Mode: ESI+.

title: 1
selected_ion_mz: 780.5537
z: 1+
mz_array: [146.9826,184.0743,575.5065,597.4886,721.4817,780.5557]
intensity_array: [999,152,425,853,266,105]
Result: Ion C42H80NNaO8P+, likely [M+Na]+ of C42H80NO8P; structure open. Class: Glycerophospholipids. RT 19.2 min.
Peak assignments: 146.9826 C2H5NaO4P+ | 575.5065 C37H67O4+ | 721.4817 C39H71NaO8P+ loss of C3H9N | 780.5557 C42H80NNaO8P+ precursor

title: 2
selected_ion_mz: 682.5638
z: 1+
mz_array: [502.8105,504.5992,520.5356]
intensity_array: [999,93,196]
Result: Likely inorganic or metal-containing ion. RT 19.2 min.

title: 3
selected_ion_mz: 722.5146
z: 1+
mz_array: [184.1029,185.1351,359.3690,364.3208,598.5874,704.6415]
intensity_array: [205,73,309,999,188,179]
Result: Best ion formula, uncertain: C41H73NO7P+. RT 19.2 min.

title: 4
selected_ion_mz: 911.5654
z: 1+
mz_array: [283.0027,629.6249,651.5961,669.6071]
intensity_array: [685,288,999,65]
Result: Ion C47H85NaO13P+, likely [M+Na]+ of C47H85O13P; structure open. This scan alone may not settle the call. RT 18.0 min.
Peak assignments: 651.5961 C41H79O5+ | 669.6071 C41H81O6+

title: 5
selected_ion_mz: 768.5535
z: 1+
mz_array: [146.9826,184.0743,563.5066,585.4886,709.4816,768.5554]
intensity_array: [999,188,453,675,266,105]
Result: Ion C41H80NNaO8P+, likely [M+Na]+ of C41H80NO8P; structure open. Class: Glycerophospholipids. RT 19.6 min.
Peak assignments: 146.9826 C2H5NaO4P+ | 563.5066 C36H67O4+ | 709.4816 C38H71NaO8P+ loss of C3H9N | 768.5554 C41H80NNaO8P+ precursor

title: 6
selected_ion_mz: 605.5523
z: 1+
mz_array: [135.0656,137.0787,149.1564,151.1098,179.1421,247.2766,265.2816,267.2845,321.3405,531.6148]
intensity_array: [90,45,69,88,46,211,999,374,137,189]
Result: Best ion formula, uncertain: C39H73O4+. This scan alone may not settle the call. Some main peaks are unassigned, so the spectrum may be mixed. RT 19.0 min.

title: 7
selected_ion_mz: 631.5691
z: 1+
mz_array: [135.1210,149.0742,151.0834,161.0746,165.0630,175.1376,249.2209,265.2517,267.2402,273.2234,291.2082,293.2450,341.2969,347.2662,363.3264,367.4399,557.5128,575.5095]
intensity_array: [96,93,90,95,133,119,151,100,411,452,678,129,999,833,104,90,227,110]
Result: Best ion formula, uncertain: C41H75O4+. This scan alone may not settle the call. Some main peaks are unassigned, so the spectrum may be mixed. RT 19.4 min.

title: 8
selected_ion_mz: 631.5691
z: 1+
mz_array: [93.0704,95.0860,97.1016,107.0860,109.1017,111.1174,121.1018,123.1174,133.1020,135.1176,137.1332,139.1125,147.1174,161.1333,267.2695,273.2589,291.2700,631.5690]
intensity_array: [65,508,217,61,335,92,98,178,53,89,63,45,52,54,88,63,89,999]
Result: Ion C41H75O4+, likely [M+H-H2O]+ of C41H76O5; structure open. RT 19.4 min.
Peak assignments: 93.0704 C7H9+ | 95.0860 C7H11+ | 97.1016 C7H13+ | 107.0860 C8H11+ | 109.1017 C8H13+ | 111.1174 C8H15+ | 121.1018 C9H13+ | 123.1174 C9H15+ | 133.1020 C10H13+ | 135.1176 C10H15+ | 137.1332 C10H17+ | 139.1125 C9H15O+ | 147.1174 C11H15+ | 161.1333 C12H17+ | 267.2695 C18H35O+ | 273.2589 C20H33+ | 291.2700 C20H35O+ | 631.5690 C41H75O4+ precursor

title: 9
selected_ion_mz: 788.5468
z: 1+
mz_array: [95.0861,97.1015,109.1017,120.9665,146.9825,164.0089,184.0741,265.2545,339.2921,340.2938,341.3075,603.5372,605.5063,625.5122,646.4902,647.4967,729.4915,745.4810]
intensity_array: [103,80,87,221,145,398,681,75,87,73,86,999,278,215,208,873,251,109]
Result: Ion C42H79NO10P+, likely [M+H]+ of C42H78NO10P; structure open. RT 18.3 min.

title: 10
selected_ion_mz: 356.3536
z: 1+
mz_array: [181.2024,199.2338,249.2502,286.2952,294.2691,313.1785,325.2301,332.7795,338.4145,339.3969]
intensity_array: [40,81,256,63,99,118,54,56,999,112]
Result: Ion formula C22H46NO2+; adduct and structure open. Some main peaks are unassigned, so the spectrum may be mixed. RT 18.1 min.

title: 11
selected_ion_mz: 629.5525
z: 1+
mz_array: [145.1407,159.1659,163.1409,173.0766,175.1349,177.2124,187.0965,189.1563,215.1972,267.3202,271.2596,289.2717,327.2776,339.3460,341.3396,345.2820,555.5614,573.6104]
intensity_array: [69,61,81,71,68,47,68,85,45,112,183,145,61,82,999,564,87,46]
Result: Best ion formula, uncertain: C41H73O4+. This scan alone may not settle the call. RT 18.2 min.

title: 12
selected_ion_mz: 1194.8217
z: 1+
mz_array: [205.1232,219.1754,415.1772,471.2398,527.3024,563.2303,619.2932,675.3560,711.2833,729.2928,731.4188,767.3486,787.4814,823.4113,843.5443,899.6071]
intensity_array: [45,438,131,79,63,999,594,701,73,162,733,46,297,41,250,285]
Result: Best ion formula, uncertain: C73H112NO12+. RT 19.1 min.
Peak assignments: 205.1232 C13H17O2+ | 219.1754 C15H23O+ | 415.1772 C23H27O7+ | 471.2398 C27H35O7+ | 675.3560 C40H51O9+ | 729.2928 C41H45O12+ | 731.4188 C44H59O9+ | 787.4814 C48H67O9+ | 843.5443 C52H75O9+ | 899.6071 C56H83O9+

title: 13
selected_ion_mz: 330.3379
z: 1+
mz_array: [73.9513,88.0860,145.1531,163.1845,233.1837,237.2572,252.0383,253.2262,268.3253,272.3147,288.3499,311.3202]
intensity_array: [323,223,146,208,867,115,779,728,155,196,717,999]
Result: Ion formula C20H44NO2+; adduct and structure open. Some main peaks are unassigned, so the spectrum may be mixed. RT 18.3 min.

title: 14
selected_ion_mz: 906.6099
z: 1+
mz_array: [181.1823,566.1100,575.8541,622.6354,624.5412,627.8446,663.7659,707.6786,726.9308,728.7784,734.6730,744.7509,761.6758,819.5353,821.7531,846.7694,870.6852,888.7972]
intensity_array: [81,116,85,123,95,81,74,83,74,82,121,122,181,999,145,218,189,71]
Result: Best ion formula, uncertain: C47H89NO13P+. This scan alone may not settle the call. RT 17.9 min.

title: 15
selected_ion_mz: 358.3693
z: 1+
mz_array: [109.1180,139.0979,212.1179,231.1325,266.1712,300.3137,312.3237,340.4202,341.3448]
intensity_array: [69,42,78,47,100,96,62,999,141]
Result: Ion formula C22H48NO2+; adduct and structure open. Some main peaks are unassigned, so the spectrum may be mixed. RT 18.3 min.

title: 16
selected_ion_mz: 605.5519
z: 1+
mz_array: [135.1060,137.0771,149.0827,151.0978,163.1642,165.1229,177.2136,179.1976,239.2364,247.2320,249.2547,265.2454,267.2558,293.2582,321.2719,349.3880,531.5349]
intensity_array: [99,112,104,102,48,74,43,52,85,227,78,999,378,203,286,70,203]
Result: Best ion formula, uncertain: C39H73O4+. This scan alone may not settle the call. Some main peaks are unassigned, so the spectrum may be mixed. RT 18.7 min.

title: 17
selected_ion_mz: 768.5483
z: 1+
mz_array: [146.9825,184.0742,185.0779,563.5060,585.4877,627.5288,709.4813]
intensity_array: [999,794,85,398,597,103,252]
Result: Ion formula C43H77NO8P+; adduct and structure open. The selected precursor is its M+2 isotope peak. RT 19.5 min.

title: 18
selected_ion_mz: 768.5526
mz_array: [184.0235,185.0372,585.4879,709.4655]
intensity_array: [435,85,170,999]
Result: Best ion formula, uncertain: C41H80NNaO8P+. This scan alone may not settle the call. RT 19.8 min.

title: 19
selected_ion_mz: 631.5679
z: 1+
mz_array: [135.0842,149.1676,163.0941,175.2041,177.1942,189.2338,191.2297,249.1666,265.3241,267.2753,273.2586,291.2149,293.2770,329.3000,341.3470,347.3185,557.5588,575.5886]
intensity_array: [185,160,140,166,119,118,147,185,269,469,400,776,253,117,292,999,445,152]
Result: Best ion formula, uncertain: C41H75O4+. Some main peaks are unassigned, so the spectrum may be mixed. RT 19.2 min.

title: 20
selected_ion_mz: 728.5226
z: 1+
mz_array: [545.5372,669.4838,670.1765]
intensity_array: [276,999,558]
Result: Ion C38H76NNaO8P+, likely [M+Na]+ of C38H76NO8P; structure open. This scan alone may not settle the call. RT 18.3 min.
Peak assignments: 669.4838 C36H71NaO7P+ loss of C2H5NO

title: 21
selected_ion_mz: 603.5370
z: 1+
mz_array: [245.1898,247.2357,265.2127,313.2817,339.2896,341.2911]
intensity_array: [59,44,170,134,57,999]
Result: Best ion formula, uncertain: C39H71O4+. This scan alone may not settle the call. Some main peaks are unassigned, so the spectrum may be mixed. RT 17.8 min.

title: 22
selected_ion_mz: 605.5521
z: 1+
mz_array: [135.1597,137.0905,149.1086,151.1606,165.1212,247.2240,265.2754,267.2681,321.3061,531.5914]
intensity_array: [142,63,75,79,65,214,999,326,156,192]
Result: Best ion formula, uncertain: C39H73O4+. This scan alone may not settle the call. Some main peaks are unassigned, so the spectrum may be mixed. RT 18.9 min.

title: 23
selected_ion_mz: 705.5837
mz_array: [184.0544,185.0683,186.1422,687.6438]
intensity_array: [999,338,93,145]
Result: Best ion formula, uncertain: C47H77O4+. This scan alone may not settle the call. Some main peaks are unassigned, so the spectrum may be mixed. RT 18.5 min.

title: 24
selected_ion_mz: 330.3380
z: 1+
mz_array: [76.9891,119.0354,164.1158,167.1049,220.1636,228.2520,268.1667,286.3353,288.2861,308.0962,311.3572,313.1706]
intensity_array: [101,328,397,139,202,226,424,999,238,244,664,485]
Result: Best ion formula, uncertain: C20H44NO2+. Some main peaks are unassigned, so the spectrum may be mixed. RT 18.2 min.

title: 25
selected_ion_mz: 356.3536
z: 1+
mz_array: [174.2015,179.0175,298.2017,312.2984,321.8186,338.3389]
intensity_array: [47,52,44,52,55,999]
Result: Best ion formula, uncertain: C22H46NO2+. RT 18.0 min.

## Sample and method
Organism: Homo sapiens
Mass spectrometer: LTQ Orbitrap Velos
Preparation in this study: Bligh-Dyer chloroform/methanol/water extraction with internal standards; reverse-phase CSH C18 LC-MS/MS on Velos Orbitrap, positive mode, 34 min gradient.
Run details: treatment: viral protein NSP13 plasmid; strain: HEK293T; time: 48 h; material: cells
Dataset: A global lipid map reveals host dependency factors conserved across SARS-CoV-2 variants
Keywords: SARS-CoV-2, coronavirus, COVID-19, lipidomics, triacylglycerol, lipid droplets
